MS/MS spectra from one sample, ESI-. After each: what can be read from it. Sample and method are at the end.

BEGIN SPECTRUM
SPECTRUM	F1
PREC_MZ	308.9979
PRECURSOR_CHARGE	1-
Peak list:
182.988 -> I=4
204.988 -> I=100
224.994 -> I=38 C6H3F5NaO2- (CH2F2O2 lost)
228.990 -> I=10
240.988 -> I=4 C6H3F5NaO3- (CH2F2O lost)
245.001 -> I=20 C6H4F6NaO2- (CHFO2 lost)
248.997 -> I=16
268.985 -> I=10
288.991 -> I=9
291.034 -> I=3
END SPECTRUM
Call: Ion formula probably C7H5F7NaO4-. This ion alone may not settle the call. RT = 11.5 min Collision energy 30.

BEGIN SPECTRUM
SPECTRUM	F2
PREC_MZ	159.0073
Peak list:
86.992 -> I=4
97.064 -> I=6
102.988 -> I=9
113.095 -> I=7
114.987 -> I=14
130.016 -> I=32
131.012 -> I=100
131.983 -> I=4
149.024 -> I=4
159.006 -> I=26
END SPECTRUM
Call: Likely formula C9H4O3 ([M-H]-, ion C9H3O3-). RT = 11.5 min Collision energy 30.

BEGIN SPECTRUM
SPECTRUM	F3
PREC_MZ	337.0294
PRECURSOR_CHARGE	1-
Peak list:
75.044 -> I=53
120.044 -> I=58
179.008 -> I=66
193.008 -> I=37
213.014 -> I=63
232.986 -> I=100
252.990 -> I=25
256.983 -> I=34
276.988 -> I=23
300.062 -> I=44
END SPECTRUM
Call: Unknown. RT = 11.5 min Collision energy 30.

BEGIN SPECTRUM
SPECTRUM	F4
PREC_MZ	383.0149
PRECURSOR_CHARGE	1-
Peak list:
73.028 -> I=17 C3H5O2-
75.043 -> I=26
210.996 -> I=17 C8HF6-
218.987 -> I=25 C6HF6O2-
231.005 -> I=30 C10H3F4O2-
238.993 -> I=100
258.999 -> I=100 C11H3F4O3-
279.006 -> I=35
302.989 -> I=16 C10H2F7O3- (C5H4O lost)
322.991 -> I=20 C13H2F7O2- (C2H4O2 lost)
END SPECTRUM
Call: Ion formula probably C15H6F7O4-. RT = 11.5 min Collision energy 30.

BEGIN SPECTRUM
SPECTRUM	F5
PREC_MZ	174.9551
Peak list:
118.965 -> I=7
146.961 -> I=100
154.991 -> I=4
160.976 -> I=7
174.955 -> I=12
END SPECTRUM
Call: Likely calcium adduct ion: CaC3H3O6-. This scan alone may not settle the call. RT = 11.6 min Collision energy 30.

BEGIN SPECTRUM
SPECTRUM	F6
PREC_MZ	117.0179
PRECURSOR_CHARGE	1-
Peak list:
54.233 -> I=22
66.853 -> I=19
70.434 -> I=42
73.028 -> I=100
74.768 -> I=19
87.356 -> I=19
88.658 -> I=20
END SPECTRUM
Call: Reads as inorganic or metal-containing ion. This scan alone may not settle the call. RT = 11.6 min Collision energy 30.

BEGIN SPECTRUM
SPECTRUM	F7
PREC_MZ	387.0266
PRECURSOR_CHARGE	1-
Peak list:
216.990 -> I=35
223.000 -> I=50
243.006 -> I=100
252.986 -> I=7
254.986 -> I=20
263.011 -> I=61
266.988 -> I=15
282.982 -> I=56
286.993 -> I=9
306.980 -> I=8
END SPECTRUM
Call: Tentative formulas, best first: C15H10F3N2O5S- 0.67. Top candidate: [M-H]- of C15H11F3N2O5S. RT = 11.6 min Collision energy 30.

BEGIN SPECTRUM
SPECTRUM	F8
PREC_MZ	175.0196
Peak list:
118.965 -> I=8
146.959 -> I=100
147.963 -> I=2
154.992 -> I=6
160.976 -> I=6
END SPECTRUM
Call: Reads as inorganic or metal-containing ion. RT = 11.7 min Collision energy 30.

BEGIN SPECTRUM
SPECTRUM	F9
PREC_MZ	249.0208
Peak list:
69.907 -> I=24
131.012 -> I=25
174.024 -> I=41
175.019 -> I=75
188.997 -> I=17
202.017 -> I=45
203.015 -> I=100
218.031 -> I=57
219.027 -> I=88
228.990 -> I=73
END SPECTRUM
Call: Mass differences fit CH2O2 to 203.015, C2H2O3 to 175.019. RT = 11.7 min Collision energy 30.

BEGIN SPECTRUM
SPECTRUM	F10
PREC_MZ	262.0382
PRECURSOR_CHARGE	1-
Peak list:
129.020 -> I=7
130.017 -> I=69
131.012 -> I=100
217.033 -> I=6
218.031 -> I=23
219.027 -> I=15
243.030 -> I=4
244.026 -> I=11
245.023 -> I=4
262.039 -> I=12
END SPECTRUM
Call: Reads as metal adduct ion. RT = 11.8 min Collision energy 30.

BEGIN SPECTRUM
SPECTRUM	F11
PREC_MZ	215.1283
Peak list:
86.008 -> I=4
111.080 -> I=4
128.995 -> I=4
153.127 -> I=100 C10H17O- (CH2O3 lost)
154.131 -> I=6
166.117 -> I=4
166.992 -> I=9
171.138 -> I=7 C10H19O2- (CO2 lost)
194.986 -> I=22
198.027 -> I=4
END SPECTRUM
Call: Likely formula C11H20O4 ([M-H]-, ion C11H19O4-). Likely class: Fatty Acyls. RT = 11.8 min Collision energy 30.
Structure candidates for C11H20O4 [M-H]-, most likely first: Undecanedioic acid, O=C(O)CCCCCCCCCC(=O)O 0.30; 4,5-dimethylnonanedioic acid, CC(CCCC(=O)O)C(C)CCC(=O)O 0.03; none of these 0.67

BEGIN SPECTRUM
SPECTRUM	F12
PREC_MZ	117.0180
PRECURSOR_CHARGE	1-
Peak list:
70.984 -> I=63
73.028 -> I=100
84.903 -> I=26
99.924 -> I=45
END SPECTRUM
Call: Reads as inorganic or metal-containing ion. RT = 11.8 min Collision energy 30.

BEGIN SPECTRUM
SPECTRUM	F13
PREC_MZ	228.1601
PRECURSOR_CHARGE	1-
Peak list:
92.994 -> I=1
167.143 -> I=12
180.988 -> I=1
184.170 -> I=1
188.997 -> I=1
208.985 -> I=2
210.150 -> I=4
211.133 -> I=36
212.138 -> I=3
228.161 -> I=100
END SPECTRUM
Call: Tentative formulas, best first: C12H22NO3- 0.96. Top candidate: [M-H]- of C12H23NO3. Under C12H22NO3-: fragments: 211.133 C12H19O3-, 167.143 C11H19O-. RT = 11.9 min Collision energy 30.

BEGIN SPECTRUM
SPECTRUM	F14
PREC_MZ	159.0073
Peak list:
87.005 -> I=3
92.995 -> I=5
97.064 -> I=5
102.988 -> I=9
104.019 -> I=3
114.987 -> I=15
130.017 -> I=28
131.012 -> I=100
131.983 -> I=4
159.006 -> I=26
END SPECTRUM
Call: Likely formula C9H4O3 ([M-H]-, ion C9H3O3-). RT = 11.9 min Collision energy 30.

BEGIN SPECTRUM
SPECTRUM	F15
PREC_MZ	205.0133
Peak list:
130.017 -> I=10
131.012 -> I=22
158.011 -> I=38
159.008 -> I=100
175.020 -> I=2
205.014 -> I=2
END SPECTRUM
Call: Ion formula probably C10H5O5-. This ion alone may not settle the call. RT = 11.9 min Collision energy 30.

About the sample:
Sample origin: Homo sapiens
MS platform: Agilent 6545 QTOF
Material: breast cancer cells
Genotype: KDM2B knockdown (shKDM2B)
Strain: MDA-MB-231
Extract: 80% methanol
Sample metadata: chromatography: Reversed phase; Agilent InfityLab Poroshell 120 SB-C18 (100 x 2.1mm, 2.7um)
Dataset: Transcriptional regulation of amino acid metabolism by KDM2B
